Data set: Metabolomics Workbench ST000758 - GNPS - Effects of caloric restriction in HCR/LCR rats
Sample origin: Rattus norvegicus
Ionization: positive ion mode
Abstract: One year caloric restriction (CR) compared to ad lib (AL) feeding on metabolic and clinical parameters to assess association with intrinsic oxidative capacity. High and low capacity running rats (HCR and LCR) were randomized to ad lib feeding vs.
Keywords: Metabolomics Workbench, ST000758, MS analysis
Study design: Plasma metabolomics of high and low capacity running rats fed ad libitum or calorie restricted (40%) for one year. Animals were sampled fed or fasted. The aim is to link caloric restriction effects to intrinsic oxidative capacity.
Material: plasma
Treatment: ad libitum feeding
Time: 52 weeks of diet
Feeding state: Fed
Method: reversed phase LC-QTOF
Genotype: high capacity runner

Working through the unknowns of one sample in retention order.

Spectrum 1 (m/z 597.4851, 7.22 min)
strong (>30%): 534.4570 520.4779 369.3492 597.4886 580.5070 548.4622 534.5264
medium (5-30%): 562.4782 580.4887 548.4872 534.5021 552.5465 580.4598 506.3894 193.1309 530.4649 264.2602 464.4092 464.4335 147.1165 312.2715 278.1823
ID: Neutral losses: NH3 to 580.4598. Fragments with one fitting formula: 147.1165 C11H15+.

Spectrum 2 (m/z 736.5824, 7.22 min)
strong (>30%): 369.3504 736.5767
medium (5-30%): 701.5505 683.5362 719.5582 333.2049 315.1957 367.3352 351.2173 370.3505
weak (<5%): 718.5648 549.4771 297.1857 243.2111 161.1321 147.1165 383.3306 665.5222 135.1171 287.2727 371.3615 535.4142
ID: Neutral losses: NH3 to 719.5582, H2O + NH3 to 701.5505. Candidate ion formulas, none certain: C42H78N3O7+ (92% of fragment height); C47H78NO5+ (86% of fragment height). If right, neutral C42H74N2O7, [M+NH4]+.

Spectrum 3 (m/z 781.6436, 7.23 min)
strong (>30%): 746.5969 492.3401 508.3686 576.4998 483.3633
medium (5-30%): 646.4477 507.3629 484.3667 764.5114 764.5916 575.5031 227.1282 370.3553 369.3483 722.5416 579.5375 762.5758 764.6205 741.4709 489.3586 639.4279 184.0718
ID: Neutral losses: NH3 to 764.6205.

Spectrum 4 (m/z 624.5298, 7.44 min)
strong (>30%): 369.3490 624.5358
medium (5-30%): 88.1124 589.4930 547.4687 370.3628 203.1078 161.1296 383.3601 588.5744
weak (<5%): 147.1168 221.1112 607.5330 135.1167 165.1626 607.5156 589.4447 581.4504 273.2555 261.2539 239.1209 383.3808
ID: Neutral losses: H2O + NH3 to 589.4930. Fragments with one fitting formula: 88.1124 C5H14N+.

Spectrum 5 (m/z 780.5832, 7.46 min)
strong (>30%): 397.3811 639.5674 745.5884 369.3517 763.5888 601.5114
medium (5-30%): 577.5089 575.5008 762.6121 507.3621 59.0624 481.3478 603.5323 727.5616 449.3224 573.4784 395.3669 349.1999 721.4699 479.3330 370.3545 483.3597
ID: Neutral losses: C2H8NO4P to 639.5674, C8H13NO5 to 577.5089.

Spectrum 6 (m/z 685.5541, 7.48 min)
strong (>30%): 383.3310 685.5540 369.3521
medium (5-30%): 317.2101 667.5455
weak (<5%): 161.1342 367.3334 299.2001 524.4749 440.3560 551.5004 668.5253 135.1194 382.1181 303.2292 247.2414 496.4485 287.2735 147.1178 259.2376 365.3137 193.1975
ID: Best ion formula, uncertain: C47H73O3+. This ion alone may not settle the call.

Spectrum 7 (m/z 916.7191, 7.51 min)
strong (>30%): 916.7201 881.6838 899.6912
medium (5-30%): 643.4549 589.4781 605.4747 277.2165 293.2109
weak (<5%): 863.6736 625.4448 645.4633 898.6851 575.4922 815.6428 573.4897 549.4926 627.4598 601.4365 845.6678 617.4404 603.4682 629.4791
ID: Neutral losses: NH3 to 899.6912, H2O + NH3 to 881.6838. Best ion formula, uncertain: C55H98NO9+.

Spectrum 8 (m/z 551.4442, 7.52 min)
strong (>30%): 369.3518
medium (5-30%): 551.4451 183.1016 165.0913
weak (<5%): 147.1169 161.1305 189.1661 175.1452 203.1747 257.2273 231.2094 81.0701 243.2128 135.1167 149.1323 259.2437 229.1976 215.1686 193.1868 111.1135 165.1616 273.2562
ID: Probably CE 10:3;O, C37H58O3, as [M+H]+.

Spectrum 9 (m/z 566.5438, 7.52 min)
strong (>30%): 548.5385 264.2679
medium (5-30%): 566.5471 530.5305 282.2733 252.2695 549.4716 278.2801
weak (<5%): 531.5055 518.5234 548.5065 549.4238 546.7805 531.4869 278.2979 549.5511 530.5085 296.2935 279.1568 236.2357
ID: Tentatively the lipid Cer 36:1;O2 (C36H71NO3, [M+H]+).

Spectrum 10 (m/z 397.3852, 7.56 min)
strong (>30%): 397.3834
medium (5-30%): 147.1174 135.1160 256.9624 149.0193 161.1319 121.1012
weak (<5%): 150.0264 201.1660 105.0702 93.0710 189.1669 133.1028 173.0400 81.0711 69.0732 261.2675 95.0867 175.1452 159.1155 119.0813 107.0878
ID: Fragments with one fitting formula: 161.1319 C12H17+, 147.1174 C11H15+, 121.1012 C9H13+, 119.0813 C4H11N2O2+, 105.0702 C8H9+.

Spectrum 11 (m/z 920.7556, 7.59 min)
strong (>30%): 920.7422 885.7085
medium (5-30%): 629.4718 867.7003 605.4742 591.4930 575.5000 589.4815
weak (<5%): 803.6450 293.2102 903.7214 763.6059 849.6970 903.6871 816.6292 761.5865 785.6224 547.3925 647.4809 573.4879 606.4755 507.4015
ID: Best ion formula, uncertain: C55H102NO9+.

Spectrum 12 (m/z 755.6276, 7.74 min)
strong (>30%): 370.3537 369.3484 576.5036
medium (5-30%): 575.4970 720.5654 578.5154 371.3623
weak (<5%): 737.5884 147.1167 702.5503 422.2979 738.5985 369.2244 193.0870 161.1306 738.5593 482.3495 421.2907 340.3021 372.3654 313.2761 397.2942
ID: Best ion formula, uncertain: C47H83N2O5+. This ion alone may not settle the call.

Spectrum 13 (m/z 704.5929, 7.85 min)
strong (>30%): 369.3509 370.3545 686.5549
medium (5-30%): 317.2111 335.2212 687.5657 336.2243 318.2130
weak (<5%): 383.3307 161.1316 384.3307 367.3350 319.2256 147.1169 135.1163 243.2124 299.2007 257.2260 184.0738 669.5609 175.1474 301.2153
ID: Neutral losses: NH3 to 687.5657. Best ion formula, uncertain: C47H78NO3+.

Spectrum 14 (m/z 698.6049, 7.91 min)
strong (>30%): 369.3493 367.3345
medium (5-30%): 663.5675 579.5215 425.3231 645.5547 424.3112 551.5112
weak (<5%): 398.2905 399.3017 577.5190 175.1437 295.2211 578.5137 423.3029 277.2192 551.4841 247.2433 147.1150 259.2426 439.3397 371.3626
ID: Neutral losses: H2O + NH3 to 663.5675. Probably CE 18:2;O2, C45H76O4, as [M+NH4]+.

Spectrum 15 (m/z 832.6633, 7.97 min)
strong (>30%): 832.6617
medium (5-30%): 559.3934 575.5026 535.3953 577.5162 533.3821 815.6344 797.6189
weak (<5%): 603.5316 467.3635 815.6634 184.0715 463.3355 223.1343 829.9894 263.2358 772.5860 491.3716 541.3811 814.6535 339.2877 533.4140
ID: Tentatively the lipid HexCer 42:2;O2 (C48H91NO8, [M+Na]+). This ion alone may not settle the call.
